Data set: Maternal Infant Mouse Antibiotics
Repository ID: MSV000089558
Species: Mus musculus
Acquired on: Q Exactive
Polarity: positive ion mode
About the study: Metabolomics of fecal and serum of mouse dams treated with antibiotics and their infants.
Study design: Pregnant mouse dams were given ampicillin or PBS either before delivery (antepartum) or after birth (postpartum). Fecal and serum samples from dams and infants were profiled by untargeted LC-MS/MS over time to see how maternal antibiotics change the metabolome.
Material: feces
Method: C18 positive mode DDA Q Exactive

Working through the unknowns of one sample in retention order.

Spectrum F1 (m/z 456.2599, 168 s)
large [>40%]: 86.097 [C5H12N+], 163.039 [C9H7O3+], 251.139 | medium [10-40%]: 72.081 [C4H10N+], 89.107, 132.102 [C6H14NO2+], 133.101 [C10H13+], 147.117 [C11H15+], 177.055 [C10H9O3+], 225.076 [C11H13O5+], 234.113 [C13H16NO3+] | small [<10%]: 70.066 [C4H8N+], 84.081 [C5H10N+], 87.100, 91.054 [C7H7+], 93.070 [C7H9+], 105.070 [C8H9+], 110.060 [C6H8NO+], 116.071 [C5H10NO2+], 131.086 [C10H11+], 138.055 [C7H8NO2+], 145.029 [C9H5O2+], 149.097 [C10H13O+], 151.112 [C10H15O+], 167.071 [C9H11O3+], 175.112 [C12H15O+], 179.070 [C10H11O3+], 193.122 [C12H17O2+], 195.065 [C10H11O4+], 205.119, 229.156, 249.124, 260.201 [C17H26NO+], 306.207 [C18H28NO3+], 324.217 [C18H30NO4+], 413.172
What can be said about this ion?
Ion C23H38NO8+, likely [M+H]+ of C23H37NO8; structure open. A better scan would help confirm this.
Possible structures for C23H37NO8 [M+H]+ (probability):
CCC=CCC1C(=O)CCC1CC(=O)NC(C(=O)OC1OCC(O)C(O)C1O)C(C)CC (in silico) 13%
not listed 87%

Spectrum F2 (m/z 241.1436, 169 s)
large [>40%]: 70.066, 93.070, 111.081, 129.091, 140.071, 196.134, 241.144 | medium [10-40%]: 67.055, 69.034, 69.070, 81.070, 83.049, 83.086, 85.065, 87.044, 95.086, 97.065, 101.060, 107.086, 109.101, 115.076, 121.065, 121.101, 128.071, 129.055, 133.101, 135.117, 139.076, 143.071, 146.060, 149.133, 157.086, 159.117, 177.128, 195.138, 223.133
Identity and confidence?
Neutral losses: H2O to 223.133, CH2O2 to 195.138, CH2O2 + H2O to 177.128, C6H10O4 to 95.086. By mass alone: 157.086 C8H13O3+, 149.133 C11H17+, 143.071 C7H11O3+, 139.076 C8H11O2+, 135.117 C10H15+, 133.101 C10H13+, 129.091 C7H13O2+, 129.055 C6H9O3+, 121.065 C8H9O+, 115.076 C6H11O2+, 111.081 C7H11O+, 109.101 C8H13+, 107.086 C8H11+, 101.060 C5H9O2+, 97.065 C6H9O+, 95.086 C7H11+, 93.070 C7H9+, 87.044 C4H7O2+, 85.065 C5H9O+, 83.086 C6H11+, 83.049 C5H7O+, 81.070 C6H9+, 70.066 C4H8N+, 69.070 C5H9+, 69.034 C4H5O+, 67.055 C5H7+. Often a marker: 70.066 (proline immonium); isomers are possible. No formula scored well. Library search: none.

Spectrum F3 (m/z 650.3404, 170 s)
large [>40%]: 100.076 [C5H10NO+], 116.071 [C5H10NO2+], 120.081 [C8H10N+], 247.129 [C10H19N2O5+] | medium [10-40%]: 70.065 [C4H8N+], 86.097 [C5H12N+], 145.097 [C6H13N2O2+], 177.055 [C10H9O3+], 195.149 [C11H19N2O+], 203.103 [C8H15N2O4+], 213.160 [C11H21N2O2+], 229.119 [C10H17N2O4+], 263.139 [C14H19N2O3+], 274.141 [C11H20N3O5+], 342.203 [C16H28N3O5+], 360.213 [C16H30N3O6+], 388.209 [C17H30N3O7+] | small [<10%]: 72.081 [C4H10N+], 82.065 [C5H8N+], 101.079, 117.074, 130.065 [C9H8N+], 131.049 [C9H7O+], 146.081 [C6H12NO3+], 147.044 [C9H7O2+], 169.134 [C9H17N2O+], 211.108 [C10H15N2O3+], 241.155 [C12H21N2O3+], 248.133, 256.130 [C11H18N3O4+], 257.114 [C11H17N2O5+], 264.142, 275.124 [C11H19N2O6+], 316.187 [C14H26N3O5+], 370.199, 389.212
Annotation?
Ion C31H48N5O10+, likely [M+H]+ of C31H47N5O10; structure open.

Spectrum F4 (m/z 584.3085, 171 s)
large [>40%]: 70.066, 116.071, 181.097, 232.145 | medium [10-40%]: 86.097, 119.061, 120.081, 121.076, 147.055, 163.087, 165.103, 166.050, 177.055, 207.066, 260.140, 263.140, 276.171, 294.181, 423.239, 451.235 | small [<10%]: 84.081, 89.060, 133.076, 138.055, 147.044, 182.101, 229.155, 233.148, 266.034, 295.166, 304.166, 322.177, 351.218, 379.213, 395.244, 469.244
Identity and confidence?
By mass alone: 165.103 C9H13N2O+, 138.055 C7H8NO2+, 133.076 C8H9N2+, 121.076 C7H9N2+, 120.081 C8H10N+, 119.061 C7H7N2+, 116.071 C5H10NO2+, 89.060 C4H9O2+, 86.097 C5H12N+, 84.081 C5H10N+, 70.066 C4H8N+. Often a marker: 120.081 (phenylalanine immonium), 86.097 (leucine or isoleucine immonium), 70.066 (proline immonium); isomers are possible. Formula candidates: C30H42N5O7+ (100% of fragment height). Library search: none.

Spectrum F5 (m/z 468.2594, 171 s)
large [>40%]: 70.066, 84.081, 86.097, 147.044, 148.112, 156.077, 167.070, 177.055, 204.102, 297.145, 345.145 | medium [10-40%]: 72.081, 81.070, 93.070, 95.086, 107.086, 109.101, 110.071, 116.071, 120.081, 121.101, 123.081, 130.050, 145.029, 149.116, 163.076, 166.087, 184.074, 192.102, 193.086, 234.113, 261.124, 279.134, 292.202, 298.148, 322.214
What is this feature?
By mass alone: 167.070 C9H11O3+, 166.087 C9H12NO2+, 156.077 C6H10N3O2+, 148.112 C10H14N+, 130.050 C5H8NO3+, 123.081 C8H11O+, 120.081 C8H10N+, 116.071 C5H10NO2+, 110.071 C5H8N3+, 109.101 C8H13+, 107.086 C8H11+, 95.086 C7H11+, 93.070 C7H9+, 86.097 C5H12N+, 84.081 C5H10N+, 81.070 C6H9+, 72.081 C4H10N+, 70.066 C4H8N+. Often a marker: 120.081 (phenylalanine immonium), 110.071 (histidine immonium), 84.081 (lysine or pipecolate immonium); isomers are possible. No formula scored well. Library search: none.

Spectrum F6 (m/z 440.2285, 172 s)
large [>40%]: 167.070 [C9H11O3+] | medium [10-40%]: 163.076 [C10H11O2+], 193.086 [C11H13O3+] | small [<10%]: 70.065, 105.070, 107.049, 121.065, 131.049 [C9H7O+], 133.065, 135.081, 137.060, 145.065, 147.044, 151.076 [C9H11O2+], 161.060 [C10H9O2+], 164.079, 168.074, 173.060, 175.076, 177.055, 177.091, 179.070, 181.086 [C10H13O3+], 187.076, 194.089, 201.091, 205.086, 219.102, 226.032, 229.155, 233.118 [C14H17O3+], 237.112, 323.128, 355.154 [C21H23O5+ (loss of CH11NO3)], 387.181, 405.191
What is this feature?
Tentatively 5,5'-Dimethoxysecoisolariciresinol, COc1cc(CC(CO)C(CO)Cc2cc(OC)c(O)c(OC)c2)cc(OC)c1O (C22H30O8, [M+NH4]+).
Possible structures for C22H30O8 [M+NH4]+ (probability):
5,5'-Dimethoxysecoisolariciresinol, COc1cc(CC(CO)C(CO)Cc2cc(OC)c(O)c(OC)c2)cc(OC)c1O 54%
not listed 46%

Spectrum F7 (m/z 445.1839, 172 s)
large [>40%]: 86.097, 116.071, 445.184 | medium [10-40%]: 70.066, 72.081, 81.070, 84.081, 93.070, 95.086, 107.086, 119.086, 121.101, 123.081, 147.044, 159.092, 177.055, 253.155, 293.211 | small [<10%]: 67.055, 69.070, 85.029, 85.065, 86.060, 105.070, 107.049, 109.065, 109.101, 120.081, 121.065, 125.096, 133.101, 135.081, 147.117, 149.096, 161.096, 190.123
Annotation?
By mass alone: 159.092 C10H11N2+, 149.096 C10H13O+, 147.117 C11H15+, 135.081 C9H11O+, 133.101 C10H13+, 125.096 C8H13O+, 123.081 C8H11O+, 121.065 C8H9O+, 120.081 C8H10N+, 119.086 C9H11+, 116.071 C5H10NO2+, 109.101 C8H13+, 109.065 C7H9O+, 107.086 C8H11+, 107.049 C7H7O+, 105.070 C8H9+, 95.086 C7H11+, 93.070 C7H9+, 86.097 C5H12N+, 86.060 C4H8NO+, 85.065 C5H9O+, 85.029 C4H5O2+, 84.081 C5H10N+, 81.070 C6H9+, 72.081 C4H10N+, 70.066 C4H8N+, 69.070 C5H9+, 67.055 C5H7+. Often a marker: 159.092 (tryptophan immonium), 86.097 (leucine or isoleucine immonium), 84.081 (lysine or pipecolate immonium); isomers are possible. Formula candidates: C20H25N6O6+ (96% of fragment height). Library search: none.

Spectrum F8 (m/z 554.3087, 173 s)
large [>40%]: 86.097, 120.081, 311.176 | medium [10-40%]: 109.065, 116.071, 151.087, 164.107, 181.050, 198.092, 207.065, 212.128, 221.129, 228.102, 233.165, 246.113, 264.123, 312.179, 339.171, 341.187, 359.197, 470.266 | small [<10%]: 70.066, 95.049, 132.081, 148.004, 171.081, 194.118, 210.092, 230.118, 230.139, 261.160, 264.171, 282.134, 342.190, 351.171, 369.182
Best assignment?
By mass alone: 164.107 C10H14NO+, 151.087 C8H11N2O+, 132.081 C9H10N+, 120.081 C8H10N+, 116.071 C5H10NO2+, 109.065 C7H9O+, 95.049 C6H7O+, 86.097 C5H12N+, 70.066 C4H8N+. Often a marker: 120.081 (phenylalanine immonium), 86.097 (leucine or isoleucine immonium); isomers are possible. No formula scored well. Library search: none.
